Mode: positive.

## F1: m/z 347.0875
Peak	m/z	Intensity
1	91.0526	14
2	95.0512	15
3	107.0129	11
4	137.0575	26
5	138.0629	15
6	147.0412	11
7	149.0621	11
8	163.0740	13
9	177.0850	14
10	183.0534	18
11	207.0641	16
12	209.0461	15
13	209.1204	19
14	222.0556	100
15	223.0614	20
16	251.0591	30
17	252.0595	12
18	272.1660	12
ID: Tentatively COC(=O)c1c(C)nc(CO)c(C(=O)O)c1-c1ccccc1[N+](=O)[O-] or a related isomer (C16H14N2O7, [M+H]+). Likely class: Benzene and substituted derivatives. This scan alone may not settle the call. RT 2.9 min.
Assigned peaks: m/z 251.0591 C15H9NO3+•; m/z 222.0556 C14H8NO2+; m/z 209.0461 C13H7NO2+•; m/z 207.0641 C11H11O4+; m/z 183.0534 C8H9NO4+•
Ranked candidates for C16H14N2O7 [M+H]+: COC(=O)c1c(C)nc(CO)c(C(=O)O)c1-c1ccccc1[N+](=O)[O-], p=28%; COC(=O)c1c(C)nc(CO)c(C(=O)O)c1-c1cccc([N+](=O)[O-])c1 (in silico), p=3%; something else, p=69%

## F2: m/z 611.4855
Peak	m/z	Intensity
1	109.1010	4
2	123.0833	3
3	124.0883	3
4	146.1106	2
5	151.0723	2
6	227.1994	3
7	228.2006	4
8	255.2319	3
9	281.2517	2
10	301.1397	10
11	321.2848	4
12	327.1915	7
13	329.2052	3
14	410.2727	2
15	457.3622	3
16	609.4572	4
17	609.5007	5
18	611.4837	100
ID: Low-mass fragments fit 109.1010 C8H13+. RT 9.4 min.

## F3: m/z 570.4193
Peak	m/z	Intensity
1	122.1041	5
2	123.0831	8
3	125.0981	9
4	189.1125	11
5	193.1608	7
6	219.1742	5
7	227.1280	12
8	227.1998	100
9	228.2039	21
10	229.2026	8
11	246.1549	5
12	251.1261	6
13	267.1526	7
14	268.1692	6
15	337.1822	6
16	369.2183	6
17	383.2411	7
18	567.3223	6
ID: Best ion formula, uncertain: C28H60NO10+. RT 6.3 min.
Assigned peaks: m/z 268.1692 C18H22NO+; m/z 227.1998 C14H27O2+; m/z 227.1280 C12H19O4+; m/z 219.1742 C15H23O+; m/z 189.1125 C9H17O4+
Ranked candidates for C28H56O10 [M+NH4]+: CCCCCCCCCCCC(=O)OCCOCCOCCOCCOCCOCCOCCOCCO, p=38%; something else, p=62%

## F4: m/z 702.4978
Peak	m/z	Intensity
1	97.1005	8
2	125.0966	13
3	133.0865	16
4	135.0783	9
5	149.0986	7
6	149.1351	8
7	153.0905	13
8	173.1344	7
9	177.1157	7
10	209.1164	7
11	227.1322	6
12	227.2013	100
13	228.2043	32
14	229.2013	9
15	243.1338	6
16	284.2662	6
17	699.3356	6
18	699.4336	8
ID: Tentatively CCCCCCCCCCCC(=O)OCCOCCOCCOCCOCCOCCOCCOCCOCCOCCOCCO or a related isomer (C34H68O13, [M+NH4]+). Likely class: Fatty Acyls. This scan alone may not settle the call. RT 6.2 min.
Assigned peaks: m/z 227.2013 C14H27O2+; m/z 209.1164 C12H17O3+; m/z 153.0905 C9H13O2+; m/z 133.0865 C6H13O3+; m/z 125.0966 C8H13O+; m/z 97.1005 C7H13+
Ranked candidates for C34H68O13 [M+NH4]+: CCCCCCCCCCCC(=O)OCCOCCOCCOCCOCCOCCOCCOCCOCCOCCOCCO, p=68%; something else, p=32%

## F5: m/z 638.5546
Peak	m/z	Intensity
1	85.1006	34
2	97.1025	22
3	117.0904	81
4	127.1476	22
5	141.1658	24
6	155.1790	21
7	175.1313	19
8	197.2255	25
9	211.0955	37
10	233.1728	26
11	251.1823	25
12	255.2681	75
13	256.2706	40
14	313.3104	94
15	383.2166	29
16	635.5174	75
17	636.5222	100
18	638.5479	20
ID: Ion formula C35H76NO8+; adduct and structure open. This scan alone may not settle the call. RT 9.0 min.

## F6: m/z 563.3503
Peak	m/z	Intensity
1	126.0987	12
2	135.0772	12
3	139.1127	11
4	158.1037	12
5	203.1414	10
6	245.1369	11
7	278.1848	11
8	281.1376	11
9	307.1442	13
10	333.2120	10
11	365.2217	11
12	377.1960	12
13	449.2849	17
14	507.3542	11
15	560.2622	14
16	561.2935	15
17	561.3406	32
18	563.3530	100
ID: Low-mass fragments fit 139.1127 C9H15O+. RT 4.4 min.

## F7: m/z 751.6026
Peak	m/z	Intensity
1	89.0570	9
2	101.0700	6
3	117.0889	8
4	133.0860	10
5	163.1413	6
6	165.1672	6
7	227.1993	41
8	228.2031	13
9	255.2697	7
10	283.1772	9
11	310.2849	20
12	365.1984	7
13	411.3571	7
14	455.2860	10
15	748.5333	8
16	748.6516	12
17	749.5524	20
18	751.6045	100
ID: Low-mass fragments fit 101.0700 C4H9N2O+. RT 9.3 min.

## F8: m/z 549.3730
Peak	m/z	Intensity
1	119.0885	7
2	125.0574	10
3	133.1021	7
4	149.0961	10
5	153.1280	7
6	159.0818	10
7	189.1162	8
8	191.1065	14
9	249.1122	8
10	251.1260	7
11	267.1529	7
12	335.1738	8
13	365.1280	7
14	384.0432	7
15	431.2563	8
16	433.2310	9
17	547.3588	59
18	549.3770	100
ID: Low-mass fragments fit 153.1280 C10H17O+, 133.1021 C10H13+. RT 5.1 min.

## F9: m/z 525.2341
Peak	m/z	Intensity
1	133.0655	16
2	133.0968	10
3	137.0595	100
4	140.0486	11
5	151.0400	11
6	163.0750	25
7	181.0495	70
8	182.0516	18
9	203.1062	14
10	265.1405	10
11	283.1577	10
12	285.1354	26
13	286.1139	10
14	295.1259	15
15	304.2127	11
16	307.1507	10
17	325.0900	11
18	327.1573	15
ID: Best ion formula, uncertain: C26H37O11+. RT 3.0 min.
Assigned peaks: m/z 327.1573 C20H23O4+; m/z 325.0900 C15H17O8+; m/z 203.1062 C13H15O2+; m/z 181.0495 C9H9O4+; m/z 163.0750 C10H11O2+; m/z 151.0400 C8H7O3+; m/z 137.0595 C8H9O2+; m/z 133.0655 C9H9O+
Ranked candidates for C26H36O11 [M+H]+: Secoisolariciresinol monoglucoside, COc1cc(CC(CO)C(COC2OC(CO)C(O)C(O)C2O)Cc2ccc(O)c(OC)c2)ccc1O, p=21%; COc1cc(CC(CO)C(CO)Cc2ccc(OC3OC(CO)C(O)C(O)C3O)c(OC)c2)ccc1O, p=17%; something else, p=62%

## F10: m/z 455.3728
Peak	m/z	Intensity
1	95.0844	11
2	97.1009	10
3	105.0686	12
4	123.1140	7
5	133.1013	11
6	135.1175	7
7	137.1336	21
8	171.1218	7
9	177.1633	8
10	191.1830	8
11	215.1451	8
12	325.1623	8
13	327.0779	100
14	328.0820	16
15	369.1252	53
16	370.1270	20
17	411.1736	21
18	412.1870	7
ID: Low-mass fragments fit 135.1175 C10H15+, 133.1013 C10H13+, 97.1009 C7H13+. RT 7.8 min.

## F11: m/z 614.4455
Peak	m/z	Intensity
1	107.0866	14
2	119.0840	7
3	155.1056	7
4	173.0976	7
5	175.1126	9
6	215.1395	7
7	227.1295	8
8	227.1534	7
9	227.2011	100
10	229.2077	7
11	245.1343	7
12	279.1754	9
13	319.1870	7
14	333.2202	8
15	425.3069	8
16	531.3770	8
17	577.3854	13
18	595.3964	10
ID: Tentatively CCCCCCCCCCCC(=O)OCCOCCOCCOCCOCCOCCOCCOCCOCCO or a related isomer (C30H60O11, [M+NH4]+). This scan alone may not settle the call. RT 6.3 min.
Assigned peaks: m/z 333.2202 C24H29O+; m/z 279.1754 C20H23O+; m/z 227.2011 C14H27O2+; m/z 175.1126 C12H15O+; m/z 107.0866 C8H11+
Ranked candidates for C30H60O11 [M+NH4]+: CCCCCCCCCCCC(=O)OCCOCCOCCOCCOCCOCCOCCOCCOCCO, p=65%; something else, p=35%

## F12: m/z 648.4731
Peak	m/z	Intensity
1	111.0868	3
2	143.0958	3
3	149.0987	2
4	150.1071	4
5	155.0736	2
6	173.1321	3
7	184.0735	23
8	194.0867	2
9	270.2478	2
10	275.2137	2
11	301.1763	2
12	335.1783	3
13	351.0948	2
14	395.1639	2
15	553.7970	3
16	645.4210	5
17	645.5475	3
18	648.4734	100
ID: Low-mass fragments fit 173.1321 C13H17+. RT 7.5 min.

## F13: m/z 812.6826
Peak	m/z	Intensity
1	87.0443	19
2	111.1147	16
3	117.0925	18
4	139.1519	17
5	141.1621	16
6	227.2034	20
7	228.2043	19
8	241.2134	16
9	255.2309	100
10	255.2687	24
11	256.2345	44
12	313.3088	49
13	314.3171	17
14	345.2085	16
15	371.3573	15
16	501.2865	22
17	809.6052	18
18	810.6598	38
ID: Best ion formula, uncertain: C44H94NO11+. This scan alone may not settle the call. RT 9.5 min.

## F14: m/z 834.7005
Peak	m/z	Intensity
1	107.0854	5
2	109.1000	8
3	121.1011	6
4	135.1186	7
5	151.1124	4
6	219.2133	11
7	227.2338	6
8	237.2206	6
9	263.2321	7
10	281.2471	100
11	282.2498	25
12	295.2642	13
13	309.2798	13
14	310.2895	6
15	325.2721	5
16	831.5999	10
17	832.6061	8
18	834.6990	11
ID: Low-mass fragments fit 121.1011 C9H13+, 107.0854 C8H11+. RT 9.4 min.

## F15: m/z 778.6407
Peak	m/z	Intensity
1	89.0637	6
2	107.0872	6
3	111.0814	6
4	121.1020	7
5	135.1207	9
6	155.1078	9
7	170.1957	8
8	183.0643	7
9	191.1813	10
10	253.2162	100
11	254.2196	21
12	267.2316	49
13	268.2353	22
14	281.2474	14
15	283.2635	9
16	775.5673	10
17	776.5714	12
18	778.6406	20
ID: Low-mass fragments fit 155.1078 C9H15O2+, 121.1020 C9H13+, 111.0814 C7H11O+. RT 9.5 min.

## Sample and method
Source: Homo sapiens
Instrument: maXis
Study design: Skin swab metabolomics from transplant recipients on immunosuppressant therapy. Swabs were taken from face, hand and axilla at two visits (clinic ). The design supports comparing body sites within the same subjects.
This injection: extract: methanol 100%; clinical group: transplant recipients, chronic illness; time: lab visit; method: reverse phase C18, ESI positive, maXis Impact HD; material: hand skin swab; side: Right; treatment: immunosuppressant therapy after organ transplant
Dataset: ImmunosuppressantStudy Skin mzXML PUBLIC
